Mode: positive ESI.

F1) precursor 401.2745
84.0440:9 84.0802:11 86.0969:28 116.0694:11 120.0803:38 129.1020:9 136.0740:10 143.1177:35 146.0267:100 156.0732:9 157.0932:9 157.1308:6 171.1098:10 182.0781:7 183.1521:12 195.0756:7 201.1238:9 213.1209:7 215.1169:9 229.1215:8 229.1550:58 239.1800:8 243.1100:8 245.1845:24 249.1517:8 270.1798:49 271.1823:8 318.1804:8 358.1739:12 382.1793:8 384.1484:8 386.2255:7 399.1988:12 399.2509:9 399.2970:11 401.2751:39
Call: C19H37N4O5+; most likely C19H36N4O5 as [M+H]+. No structure assigned. A better scan would help confirm this. Retention 3.1 min.

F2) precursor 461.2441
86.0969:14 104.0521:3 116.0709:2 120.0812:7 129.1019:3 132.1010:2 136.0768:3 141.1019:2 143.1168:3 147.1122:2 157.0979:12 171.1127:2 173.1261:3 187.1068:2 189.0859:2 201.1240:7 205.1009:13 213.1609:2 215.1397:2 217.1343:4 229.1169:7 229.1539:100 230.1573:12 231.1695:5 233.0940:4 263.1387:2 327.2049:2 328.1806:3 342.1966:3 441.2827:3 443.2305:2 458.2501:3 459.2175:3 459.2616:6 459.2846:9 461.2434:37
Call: C20H37N4O6S+; most likely C20H36N4O6S as [M+H]+. No structure assigned. Retention 3.1 min.
Candidates for C20H36N4O6S [M+H]+, with the chance of each: 0.13 CCC(C)C(NC(=O)C1CCCN1C(=O)C(CCSC)NC(=O)C(N)C(C)O)C(=O)O (in silico); 0.06 CSCCC(NC(=O)C(N)C(C)O)C(=O)N1CCCC1C(=O)NC(CC(C)C)C(=O)O (in silico); 0.81 not listed

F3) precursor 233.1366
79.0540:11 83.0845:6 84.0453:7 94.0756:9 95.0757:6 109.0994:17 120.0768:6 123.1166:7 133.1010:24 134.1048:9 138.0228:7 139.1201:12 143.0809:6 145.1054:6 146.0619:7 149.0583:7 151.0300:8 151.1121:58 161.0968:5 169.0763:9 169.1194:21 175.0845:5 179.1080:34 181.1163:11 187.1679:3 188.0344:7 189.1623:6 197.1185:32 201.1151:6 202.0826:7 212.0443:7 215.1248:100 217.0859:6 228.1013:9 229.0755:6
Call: Composition C11H21O5+; not identified further. A better scan would help confirm this. Retention 3.2 min.

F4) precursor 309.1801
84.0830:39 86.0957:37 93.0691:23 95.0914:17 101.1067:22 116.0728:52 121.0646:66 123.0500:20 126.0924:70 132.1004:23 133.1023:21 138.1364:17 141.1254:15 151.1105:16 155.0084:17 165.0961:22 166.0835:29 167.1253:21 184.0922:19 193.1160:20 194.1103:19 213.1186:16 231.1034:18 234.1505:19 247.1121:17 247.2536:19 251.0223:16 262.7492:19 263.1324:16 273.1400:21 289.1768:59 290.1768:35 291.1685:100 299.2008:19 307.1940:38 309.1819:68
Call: Mass differences fit H2O to 291.1685. Assigned ions: 291.1685 C16H23N2O3+, 121.0646 C8H9O+, 93.0691 C7H9+, 86.0957 C5H12N+. C16H25N2O4+; most likely C16H24N2O4 as [M+H]+. No structure assigned. Retention 3.3 min.

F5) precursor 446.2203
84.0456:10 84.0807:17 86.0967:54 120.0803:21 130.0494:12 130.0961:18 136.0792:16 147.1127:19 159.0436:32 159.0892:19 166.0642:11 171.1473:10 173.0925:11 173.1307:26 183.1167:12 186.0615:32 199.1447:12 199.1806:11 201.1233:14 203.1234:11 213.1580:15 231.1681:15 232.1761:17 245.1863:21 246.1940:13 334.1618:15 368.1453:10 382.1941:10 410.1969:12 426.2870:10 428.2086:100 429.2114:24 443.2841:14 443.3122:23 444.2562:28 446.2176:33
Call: Mass differences fit H2O to 428.2086. Low-mass fragments fit 130.0961 C5H12N3O+, 130.0494 C5H8NO3+, 120.0803 C8H10N+, 86.0967 C5H12N+, 84.0807 C5H10N+. Tentative formulas, best first: C16H33N5NaO8+, score 0.15; C22H32N5O3S+, score 0.09. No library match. Retention 3.3 min.

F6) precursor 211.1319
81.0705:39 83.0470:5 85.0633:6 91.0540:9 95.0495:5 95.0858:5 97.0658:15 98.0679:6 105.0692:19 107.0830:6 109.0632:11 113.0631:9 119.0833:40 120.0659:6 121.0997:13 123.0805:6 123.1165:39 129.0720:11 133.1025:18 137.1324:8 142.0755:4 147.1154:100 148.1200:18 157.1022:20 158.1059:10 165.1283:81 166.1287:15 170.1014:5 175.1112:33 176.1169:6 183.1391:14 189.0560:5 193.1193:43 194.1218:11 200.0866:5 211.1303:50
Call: Mass differences fit 2 H2O to 175.1112, CH2O2 + H2O to 147.1154. Composition C12H19O3+; not identified further. A better scan would help confirm this. Retention 3.4 min.

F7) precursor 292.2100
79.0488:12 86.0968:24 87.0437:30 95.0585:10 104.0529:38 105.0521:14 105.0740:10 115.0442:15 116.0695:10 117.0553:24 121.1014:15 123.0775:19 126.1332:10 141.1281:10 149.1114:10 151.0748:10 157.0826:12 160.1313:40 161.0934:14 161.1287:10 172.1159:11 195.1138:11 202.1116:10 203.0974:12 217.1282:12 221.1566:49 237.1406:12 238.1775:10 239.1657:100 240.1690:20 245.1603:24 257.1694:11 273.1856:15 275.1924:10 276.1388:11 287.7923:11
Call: Mass differences fit 3 H2O to 238.1775. Composition C14H30NO5+; not identified further. A better scan would help confirm this. Retention 3.5 min.

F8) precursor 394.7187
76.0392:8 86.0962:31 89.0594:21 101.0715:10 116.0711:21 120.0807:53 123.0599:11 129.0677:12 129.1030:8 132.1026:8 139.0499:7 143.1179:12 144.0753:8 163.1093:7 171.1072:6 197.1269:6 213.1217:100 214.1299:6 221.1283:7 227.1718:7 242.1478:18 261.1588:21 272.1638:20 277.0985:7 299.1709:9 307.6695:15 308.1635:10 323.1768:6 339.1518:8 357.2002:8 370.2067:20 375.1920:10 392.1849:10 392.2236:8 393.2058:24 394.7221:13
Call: Low-mass fragments fit 144.0753 C5H10N3O2+, 132.1026 C6H14NO2+, 129.1030 C6H13N2O+, 120.0807 C8H10N+, 116.0711 C5H10NO2+, 101.0715 C4H9N2O+, 89.0594 C4H9O2+, 86.0962 C5H12N+. Formula: undetermined. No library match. Retention 3.5 min.

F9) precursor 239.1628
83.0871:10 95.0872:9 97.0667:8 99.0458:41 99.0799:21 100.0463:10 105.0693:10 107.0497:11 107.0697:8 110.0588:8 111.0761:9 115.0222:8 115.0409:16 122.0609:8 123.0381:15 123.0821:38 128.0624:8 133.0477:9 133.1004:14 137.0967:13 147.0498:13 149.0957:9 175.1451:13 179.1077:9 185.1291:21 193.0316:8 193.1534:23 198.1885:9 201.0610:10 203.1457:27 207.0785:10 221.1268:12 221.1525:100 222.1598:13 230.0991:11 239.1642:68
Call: Mass differences fit H2O to 221.1525. Composition C14H23O3+; not identified further. Retention 3.5 min.

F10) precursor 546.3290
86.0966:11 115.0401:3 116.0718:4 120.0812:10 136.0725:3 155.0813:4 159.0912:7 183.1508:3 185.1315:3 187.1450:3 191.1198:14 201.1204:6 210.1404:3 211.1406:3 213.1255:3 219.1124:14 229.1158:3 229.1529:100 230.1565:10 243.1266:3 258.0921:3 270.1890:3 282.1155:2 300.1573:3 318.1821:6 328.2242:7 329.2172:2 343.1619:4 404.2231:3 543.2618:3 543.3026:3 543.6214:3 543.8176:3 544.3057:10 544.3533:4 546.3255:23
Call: Fragments: 219.1124 C12H15N2O2+, 159.0912 C10H11N2+, 120.0812 C8H10N+, 86.0966 C5H12N+. C28H44N5O6+; most likely C28H43N5O6 as [M+H]+. No structure assigned. Likely class: Polypeptides. Retention 3.5 min.

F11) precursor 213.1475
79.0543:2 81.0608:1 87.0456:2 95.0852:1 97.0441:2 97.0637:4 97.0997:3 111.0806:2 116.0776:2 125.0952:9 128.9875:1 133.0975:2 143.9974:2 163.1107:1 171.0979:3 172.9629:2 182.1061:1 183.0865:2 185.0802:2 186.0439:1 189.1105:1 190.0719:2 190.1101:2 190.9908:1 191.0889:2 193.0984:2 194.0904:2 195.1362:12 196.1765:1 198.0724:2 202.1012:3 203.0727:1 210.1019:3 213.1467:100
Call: Mass differences fit H2O to 195.1362. Peaks explained: 195.1362 C12H19O2+, 125.0952 C8H13O+. Composition C12H21O3+; not identified further. Retention 3.5 min.

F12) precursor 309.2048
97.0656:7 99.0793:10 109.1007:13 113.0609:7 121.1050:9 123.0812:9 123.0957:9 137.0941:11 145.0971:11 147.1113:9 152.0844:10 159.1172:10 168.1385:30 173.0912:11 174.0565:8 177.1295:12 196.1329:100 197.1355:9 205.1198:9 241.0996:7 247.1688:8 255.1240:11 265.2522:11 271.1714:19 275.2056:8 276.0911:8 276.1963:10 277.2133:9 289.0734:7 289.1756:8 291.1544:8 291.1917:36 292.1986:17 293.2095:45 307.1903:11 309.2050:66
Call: Fragments: 247.1688 C16H23O2+, 159.1172 C12H15+, 123.0812 C8H11O+, 109.1007 C8H13+, 99.0793 C6H11O+, 97.0656 C6H9O+. Ion formula probably C18H29O4+. Retention 3.6 min.

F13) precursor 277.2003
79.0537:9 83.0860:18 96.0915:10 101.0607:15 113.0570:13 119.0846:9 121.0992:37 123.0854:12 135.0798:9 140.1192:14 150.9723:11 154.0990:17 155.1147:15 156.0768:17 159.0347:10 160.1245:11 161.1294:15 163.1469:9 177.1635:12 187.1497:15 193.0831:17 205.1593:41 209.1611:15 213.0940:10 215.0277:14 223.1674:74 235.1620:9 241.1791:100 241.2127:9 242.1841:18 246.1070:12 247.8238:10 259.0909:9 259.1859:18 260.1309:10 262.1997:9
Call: Mass differences fit 2 H2O to 241.1791. Assigned ions: 241.1791 C14H25O3+, 223.1674 C14H23O2+, 205.1593 C14H21O+, 177.1635 C13H21+, 83.0860 C6H11+, 79.0537 C6H7+. C14H29O5+; most likely C14H28O5 as [M+H]+. No structure assigned. Retention 3.6 min.

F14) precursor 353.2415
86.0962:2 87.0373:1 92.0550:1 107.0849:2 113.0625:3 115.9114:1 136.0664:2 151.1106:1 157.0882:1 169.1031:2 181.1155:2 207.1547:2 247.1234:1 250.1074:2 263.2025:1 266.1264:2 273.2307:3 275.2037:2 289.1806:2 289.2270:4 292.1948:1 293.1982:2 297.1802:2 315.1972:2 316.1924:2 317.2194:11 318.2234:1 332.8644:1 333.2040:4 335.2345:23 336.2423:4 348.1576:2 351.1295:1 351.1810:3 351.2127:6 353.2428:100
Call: Mass differences fit 2 H2O to 317.2194, CH2O2 + H2O to 289.2270. Ion formula probably C19H33N2O4+. Retention 3.7 min.

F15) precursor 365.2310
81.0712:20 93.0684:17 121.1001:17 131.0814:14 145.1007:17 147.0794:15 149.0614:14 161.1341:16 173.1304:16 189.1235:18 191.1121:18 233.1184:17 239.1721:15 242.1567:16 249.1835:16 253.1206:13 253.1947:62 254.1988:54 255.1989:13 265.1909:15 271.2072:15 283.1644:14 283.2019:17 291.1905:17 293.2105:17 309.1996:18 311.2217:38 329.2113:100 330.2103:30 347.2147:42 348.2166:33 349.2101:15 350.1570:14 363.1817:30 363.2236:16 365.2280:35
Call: Mass differences fit 2 H2O to 329.2113. Main product ions: 329.2113 C21H29O3+, 311.2217 C18H31O4+, 293.2105 C18H29O3+, 253.1947 C19H25+, 145.1007 C11H13+, 121.1001 C9H13+. C21H33O5+; most likely C21H32O5 as [M+H]+. No structure assigned. Much of the strong signal is not assigned to this ion. Retention 3.7 min.

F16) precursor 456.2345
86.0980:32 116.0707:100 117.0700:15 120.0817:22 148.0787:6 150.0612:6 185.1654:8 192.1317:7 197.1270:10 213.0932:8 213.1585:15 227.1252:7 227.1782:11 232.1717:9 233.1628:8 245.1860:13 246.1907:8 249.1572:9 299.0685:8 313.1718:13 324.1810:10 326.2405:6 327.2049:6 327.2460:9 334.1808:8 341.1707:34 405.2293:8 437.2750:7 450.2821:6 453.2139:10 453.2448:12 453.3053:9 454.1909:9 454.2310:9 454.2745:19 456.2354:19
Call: Low-mass fragments fit 117.0700 C9H9+, 116.0707 C5H10NO2+. Formula: undetermined. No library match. Retention 3.7 min.

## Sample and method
Source: Mus musculus
MS platform: maXis
Preparation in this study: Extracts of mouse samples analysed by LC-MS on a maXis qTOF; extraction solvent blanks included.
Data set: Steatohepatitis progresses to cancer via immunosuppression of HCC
Keywords: HCC, NAFLD, NASH
